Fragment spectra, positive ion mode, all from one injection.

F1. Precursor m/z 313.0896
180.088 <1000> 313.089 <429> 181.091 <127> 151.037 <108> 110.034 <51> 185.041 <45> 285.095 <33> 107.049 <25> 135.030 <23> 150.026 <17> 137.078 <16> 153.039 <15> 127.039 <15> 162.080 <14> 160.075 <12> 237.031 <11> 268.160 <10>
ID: Best ion formula, uncertain: C12H18NaO8+. This scan alone may not settle the call. Some main peaks are unassigned, so the spectrum may be mixed. RT 0.7 min.

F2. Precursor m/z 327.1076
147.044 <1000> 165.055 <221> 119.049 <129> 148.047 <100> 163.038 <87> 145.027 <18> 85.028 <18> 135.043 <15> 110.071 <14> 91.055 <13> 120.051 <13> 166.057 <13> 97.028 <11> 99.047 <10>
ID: Likely Coumaroyl Hexoside, O=C(C=Cc1ccc(O)cc1)OC1OC(CO)C(O)C(O)C1O or a close isomer (C15H18O8, [M+H]+). Class: Cinnamic acids and derivatives. Confidence 0.80. RT 1.3 min.
Structure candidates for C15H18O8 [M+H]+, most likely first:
Coumaroyl Hexoside, O=C(C=Cc1ccc(O)cc1)OC1OC(CO)C(O)C(O)C1O 0.16
O=C(O)C=Cc1ccc(OC2OC(CO)C(O)C(O)C2O)cc1 0.07
O=C(C=Cc1ccccc1O)OC1OC(CO)C(O)C(O)C1O 0.04
O=C(C=Cc1ccc(O)cc1)OCC1OC(O)C(O)C(O)C1O 0.03
O=c1ccc2c(o1)CC(OC1OC(CO)C(O)C(O)C1O)C=C2 0.03
not listed 0.67
Fragment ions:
m/z 119.049 C8H7O+
m/z 147.044 C9H7O2+
m/z 163.038 C9H7O3+
m/z 165.055 C9H9O3+

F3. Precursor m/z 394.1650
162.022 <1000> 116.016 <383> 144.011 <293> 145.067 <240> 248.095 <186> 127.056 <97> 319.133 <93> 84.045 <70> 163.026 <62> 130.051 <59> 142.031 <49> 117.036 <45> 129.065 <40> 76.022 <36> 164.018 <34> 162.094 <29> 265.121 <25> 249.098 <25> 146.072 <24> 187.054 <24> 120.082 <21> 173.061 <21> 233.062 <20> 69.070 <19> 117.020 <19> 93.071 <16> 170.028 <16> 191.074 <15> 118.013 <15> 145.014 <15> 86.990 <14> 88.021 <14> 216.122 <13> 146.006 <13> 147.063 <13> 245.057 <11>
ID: Tentatively CCCC(O)CSCC(NC(=O)CCC(N)C(=O)O)C(=O)NCC(=O)O or a related isomer (C15H27N3O7S, [M+H]+). Class: Carboxylic acids and derivatives. Confidence 0.52. RT 1.1 min.
Structure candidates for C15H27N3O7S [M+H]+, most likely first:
NC(CCC(=O)NC(CSCCCCCO)C(=O)NCC(=O)O)C(=O)O 0.09
CC(C)(CCO)SCC(NC(=O)CCC(N)C(=O)O)C(=O)NCC(=O)O 0.09
CCCC(O)CSCC(NC(=O)CCC(N)C(=O)O)C(=O)NCC(=O)O 0.05
not listed 0.77
Fragment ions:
m/z 84.045 C4H6NO+
m/z 116.016 C4H6NOS+
m/z 117.036 C5H9OS+
m/z 127.056 C7H11S+
m/z 130.051 C5H8NO3+
m/z 142.031 C6H8NOS+
m/z 144.011 C5H6NO2S+
m/z 145.067 C7H13OS+
m/z 162.022 C5H8NO3S+
m/z 248.095 C10H18NO4S+
m/z 319.133 C13H23N2O5S+

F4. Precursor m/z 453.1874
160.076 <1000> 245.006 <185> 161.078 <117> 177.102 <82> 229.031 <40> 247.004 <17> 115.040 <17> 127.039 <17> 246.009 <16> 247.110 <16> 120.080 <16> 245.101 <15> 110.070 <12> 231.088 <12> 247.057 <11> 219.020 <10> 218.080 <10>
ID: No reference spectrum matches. Ranked ion formulas (unconfirmed): C22H30KN4O4+ 0.71. The first would be C22H30N4O4 as [M+K]+. Under C22H30KN4O4+: fragments: 245.006 C8H6KN4O3+, 160.076 C10H10NO+. RT 0.5 min.

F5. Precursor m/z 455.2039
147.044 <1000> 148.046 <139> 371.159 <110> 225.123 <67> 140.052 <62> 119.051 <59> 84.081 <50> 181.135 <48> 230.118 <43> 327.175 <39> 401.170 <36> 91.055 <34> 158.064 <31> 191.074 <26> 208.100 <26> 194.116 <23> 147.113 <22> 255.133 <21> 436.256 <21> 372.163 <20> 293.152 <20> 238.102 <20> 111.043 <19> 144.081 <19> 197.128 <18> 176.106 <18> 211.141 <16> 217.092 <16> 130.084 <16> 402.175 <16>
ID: Ion C21H31N2O9+, likely [M+H]+ of C21H30N2O9; structure open. Confidence 0.87. RT 1.6 min.
Fragment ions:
m/z 84.081 C5H10N+
m/z 147.044 C9H7O2+
m/z 225.123 C11H17N2O3+
m/z 230.118 C14H16NO2+
m/z 371.159 C20H23N2O5+

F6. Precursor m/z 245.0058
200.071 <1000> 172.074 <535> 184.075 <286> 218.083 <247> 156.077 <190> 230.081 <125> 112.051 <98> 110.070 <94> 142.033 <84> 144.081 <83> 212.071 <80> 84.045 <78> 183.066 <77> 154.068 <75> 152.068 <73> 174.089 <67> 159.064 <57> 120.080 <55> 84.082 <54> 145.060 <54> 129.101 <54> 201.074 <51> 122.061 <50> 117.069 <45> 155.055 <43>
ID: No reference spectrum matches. Formula: undetermined. Fragments with one fitting formula: 84.045 C4H6NO+. RT 0.5 min.

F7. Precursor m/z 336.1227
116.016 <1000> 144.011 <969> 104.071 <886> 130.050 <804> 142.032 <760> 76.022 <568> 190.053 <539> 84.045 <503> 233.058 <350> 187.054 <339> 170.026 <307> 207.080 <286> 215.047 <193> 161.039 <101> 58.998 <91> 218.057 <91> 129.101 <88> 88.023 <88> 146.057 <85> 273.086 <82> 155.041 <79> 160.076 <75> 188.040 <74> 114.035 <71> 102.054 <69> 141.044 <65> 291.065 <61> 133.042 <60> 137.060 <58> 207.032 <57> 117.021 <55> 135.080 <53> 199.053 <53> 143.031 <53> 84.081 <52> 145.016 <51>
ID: Likely Glutathione ethyl ester, CCOC(=O)CNC(=O)C(CS)NC(=O)CCC(N)C(=O)O or a close isomer (C12H21N3O6S, [M+H]+). Class: Carboxylic acids and derivatives. Confidence 0.77. RT 0.7 min.
Structure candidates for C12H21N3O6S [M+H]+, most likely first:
Glutathione ethyl ester, CCOC(=O)CNC(=O)C(CS)NC(=O)CCC(N)C(=O)O 0.77
not listed 0.23
Fragment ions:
m/z 76.022 C2H6NS+
m/z 84.045 C4H6NO+
m/z 84.081 C5H10N+
m/z 88.023 C3H6NS+
m/z 102.054 C4H8NO2+
m/z 104.071 C4H10NO2+
m/z 116.016 C4H6NOS+
m/z 129.101 C6H13N2O+
m/z 130.050 C5H8NO3+
m/z 133.042 C4H9N2OS+
m/z 135.080 C9H11O+
m/z 137.060 C8H9O2+
m/z 141.044 C9H5N2+
m/z 142.032 C6H8NOS+
m/z 144.011 C5H6NO2S+
m/z 160.076 C10H10NO+
m/z 161.039 C5H9N2O2S+
m/z 170.026 C7H8NO2S+
m/z 187.054 C7H11N2O2S+
m/z 190.053 C7H12NO3S+
m/z 199.053 C8H11N2O2S+
m/z 207.032 C7H11O5S+
m/z 207.080 C7H15N2O3S+
m/z 215.047 C8H11N2O3S+
m/z 233.058 C8H13N2O4S+
m/z 273.086 C11H17N2O4S+
m/z 291.065 C10H15N2O6S+

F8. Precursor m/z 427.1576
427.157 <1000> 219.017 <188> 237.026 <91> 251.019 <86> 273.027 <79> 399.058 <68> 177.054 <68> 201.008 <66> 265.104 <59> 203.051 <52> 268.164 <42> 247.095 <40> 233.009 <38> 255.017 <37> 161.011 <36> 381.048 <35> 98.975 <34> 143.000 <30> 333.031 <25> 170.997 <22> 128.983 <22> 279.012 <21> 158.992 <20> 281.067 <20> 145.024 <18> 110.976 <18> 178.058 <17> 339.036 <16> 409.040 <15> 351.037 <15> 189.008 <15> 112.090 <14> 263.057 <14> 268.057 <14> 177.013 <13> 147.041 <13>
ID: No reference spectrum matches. Formula: undetermined. Mass differences fit C6H10O5 to 265.104, C6H12O6 to 247.095. RT 1.2 min.

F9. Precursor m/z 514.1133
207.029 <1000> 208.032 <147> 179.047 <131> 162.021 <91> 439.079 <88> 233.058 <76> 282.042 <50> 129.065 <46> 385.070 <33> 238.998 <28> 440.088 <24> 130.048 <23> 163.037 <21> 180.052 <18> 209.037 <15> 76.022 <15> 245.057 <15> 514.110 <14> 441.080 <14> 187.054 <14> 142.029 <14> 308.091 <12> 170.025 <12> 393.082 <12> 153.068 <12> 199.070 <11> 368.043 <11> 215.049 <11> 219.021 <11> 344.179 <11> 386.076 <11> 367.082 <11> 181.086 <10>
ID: Best ion formula, uncertain: C20H24N3O11S+. Class: Carboxylic acids and derivatives. Confidence 0.66. RT 1.5 min.
Fragment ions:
m/z 129.065 C5H9N2O2+
m/z 162.021 C5H8NO3S+
m/z 439.079 C18H19N2O9S+
m/z 514.110 C20H24N3O11S+ precursor

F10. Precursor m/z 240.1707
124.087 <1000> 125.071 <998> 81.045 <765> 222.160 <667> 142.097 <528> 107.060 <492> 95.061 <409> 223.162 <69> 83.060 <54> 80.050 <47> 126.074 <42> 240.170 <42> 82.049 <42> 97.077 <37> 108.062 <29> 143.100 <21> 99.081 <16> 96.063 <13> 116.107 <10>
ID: [M+H]+ of C12H21N3O2, probably CCCCCC(=O)NC(CO)Cc1cnc[nH]1. Class: Fatty Acyls. Confidence 0.73. RT 1.2 min.
Structure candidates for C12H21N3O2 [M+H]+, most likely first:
CCCCCC(=O)NC(CO)Cc1cnc[nH]1 0.73
not listed 0.27
Fragment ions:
m/z 80.050 C5H6N+
m/z 81.045 C4H5N2+ from *Cc1cnc[nH]1
m/z 83.060 C4H7N2+ from *Cc1cnc[nH]1
m/z 95.061 C5H7N2+
m/z 107.060 C6H7N2+
m/z 124.087 C6H10N3+
m/z 125.071 C6H9N2O+ from *C(CO)Cc1cnc[nH]1
m/z 142.097 C6H12N3O+ from *NC(CO)Cc1cnc[nH]1
m/z 222.160 C12H20N3O+
m/z 240.170 C12H22N3O2+ precursor

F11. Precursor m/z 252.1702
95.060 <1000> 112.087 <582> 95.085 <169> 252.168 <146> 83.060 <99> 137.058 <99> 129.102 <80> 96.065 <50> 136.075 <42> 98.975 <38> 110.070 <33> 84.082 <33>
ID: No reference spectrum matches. Ranked ion formulas (unconfirmed): C13H22N3O2+ 0.61. The first would be C13H21N3O2 as [M+H]+. Under C13H22N3O2+: main product ions: 137.058 C8H9O2+, 136.075 C8H10NO+, 129.102 C6H13N2O+, 112.087 C5H10N3+, 95.085 C7H11+, 95.060 C5H7N2+, 83.060 C4H7N2+. RT 1.1 min.

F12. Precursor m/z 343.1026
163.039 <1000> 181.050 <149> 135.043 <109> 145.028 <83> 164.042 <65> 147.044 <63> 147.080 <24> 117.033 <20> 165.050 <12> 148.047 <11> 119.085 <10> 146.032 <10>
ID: Tentatively Caffeic acid hexoside, O=C(C=Cc1ccc(O)c(O)c1)OC1OC(CO)C(O)C(O)C1O or a related isomer (C15H18O9, [M+H]+). Class: Cinnamic acids and derivatives. Confidence 0.51. RT 1.2 min.
Structure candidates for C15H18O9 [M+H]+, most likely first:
Caffeic acid hexoside, O=C(C=Cc1ccc(O)c(O)c1)OC1OC(CO)C(O)C(O)C1O 0.51
Caffeic acid 3-glucoside, O=C(O)C=Cc1ccc(O)c(OC2OC(CO)C(O)C(O)C2O)c1 0.04
not listed 0.45
Fragment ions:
m/z 135.043 C8H7O2+
m/z 145.028 C9H5O2+
m/z 147.044 C9H7O2+
m/z 163.039 C9H7O3+
m/z 181.050 C9H9O4+

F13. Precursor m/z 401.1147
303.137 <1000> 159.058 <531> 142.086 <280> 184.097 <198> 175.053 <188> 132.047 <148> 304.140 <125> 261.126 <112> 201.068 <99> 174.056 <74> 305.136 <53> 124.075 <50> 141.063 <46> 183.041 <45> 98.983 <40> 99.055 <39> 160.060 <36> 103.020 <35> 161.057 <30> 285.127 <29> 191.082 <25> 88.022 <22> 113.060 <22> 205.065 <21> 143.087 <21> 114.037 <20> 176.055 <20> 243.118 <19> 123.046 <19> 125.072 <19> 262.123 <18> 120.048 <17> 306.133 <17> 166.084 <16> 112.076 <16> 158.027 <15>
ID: Tentatively S-acetylphosphopantotheine, CC(=O)SCCNC(=O)CCNC(=O)C(O)C(C)(C)COP(=O)(O)O (C13H25N2O8PS, [M+H]+). Class: Carboxylic acids and derivatives. Confidence 0.68. RT 1.5 min.
Structure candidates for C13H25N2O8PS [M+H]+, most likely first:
S-acetylphosphopantotheine, CC(=O)SCCNC(=O)CCNC(=O)C(O)C(C)(C)COP(=O)(O)O 0.68
not listed 0.32
Fragment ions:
m/z 124.075 C7H10NO+
m/z 132.047 C5H10NOS+
m/z 142.086 C7H12NO2+
m/z 174.056 C7H12NO2S+
m/z 175.053 C6H11N2O2S+
m/z 184.097 C9H14NO3+
m/z 303.137 C13H23N2O4S+

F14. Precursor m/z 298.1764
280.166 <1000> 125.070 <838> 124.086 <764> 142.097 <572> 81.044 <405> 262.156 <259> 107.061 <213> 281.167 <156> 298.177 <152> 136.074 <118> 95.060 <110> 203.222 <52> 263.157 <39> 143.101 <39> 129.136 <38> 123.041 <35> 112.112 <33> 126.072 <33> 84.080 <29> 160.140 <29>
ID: Ion C14H24N3O4+, likely [M+H]+ of C14H23N3O4; structure open. Confidence 0.73. RT 0.9 min.
Fragment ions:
m/z 81.044 C4H5N2+
m/z 95.060 C5H7N2+
m/z 107.061 C6H7N2+
m/z 124.086 C6H10N3+
m/z 125.070 C6H9N2O+
m/z 136.074 C8H10NO+
m/z 142.097 C6H12N3O+
m/z 262.156 C14H20N3O2+
m/z 280.166 C14H22N3O3+
m/z 298.177 C14H24N3O4+ precursor

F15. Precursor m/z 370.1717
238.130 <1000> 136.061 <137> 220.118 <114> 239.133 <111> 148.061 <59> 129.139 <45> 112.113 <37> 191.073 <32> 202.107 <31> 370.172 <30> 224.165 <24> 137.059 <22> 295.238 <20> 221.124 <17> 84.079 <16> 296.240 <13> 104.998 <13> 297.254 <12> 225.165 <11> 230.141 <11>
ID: Tentatively CC(C)(O)C(O)CNc1ncnc2c1ncn2C1OC(CO)C(O)C1O or a related isomer (C15H23N5O6, [M+H]+). Class: Purine nucleosides. Confidence 0.52. RT 0.7 min.
Structure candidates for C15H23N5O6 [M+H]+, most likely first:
CC(C)(O)C(O)CNc1ncnc2c1ncn2C1OC(CO)C(O)C1O 0.18
OCC(CO)CCNc1ncnc2c1ncn2C1OC(CO)C(O)C1O (in silico) 0.07
CC(O)(CO)CCNc1ncnc2c1ncn2C1OC(CO)C(O)C1O (in silico) 0.04
not listed 0.71
Fragment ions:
m/z 129.139 C7H17N2+
m/z 238.130 C10H16N5O2+
m/z 370.172 C15H24N5O6+ precursor

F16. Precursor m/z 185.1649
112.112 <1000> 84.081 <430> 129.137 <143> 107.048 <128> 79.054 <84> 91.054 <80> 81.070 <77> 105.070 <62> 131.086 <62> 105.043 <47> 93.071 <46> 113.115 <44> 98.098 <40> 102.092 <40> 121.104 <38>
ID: Best ion formula, uncertain: C10H21N2O+. Confidence 0.86. RT 0.6 min.
Fragment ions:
m/z 79.054 C6H7+
m/z 81.070 C6H9+
m/z 84.081 C5H10N+
m/z 91.054 C7H7+
m/z 93.071 C7H9+
m/z 98.098 C6H12N+
m/z 102.092 C5H12NO+
m/z 112.112 C7H14N+
m/z 129.137 C7H17N2+

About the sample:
Source given for the study: food metagenome
MS platform: maXis
Material: food
Method: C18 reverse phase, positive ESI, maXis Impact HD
Extract: ethanol-water
Data set: GFOP - Food - Plate1-26;28
Tags: Food, Global FoodOmics, GFOP, Beverage
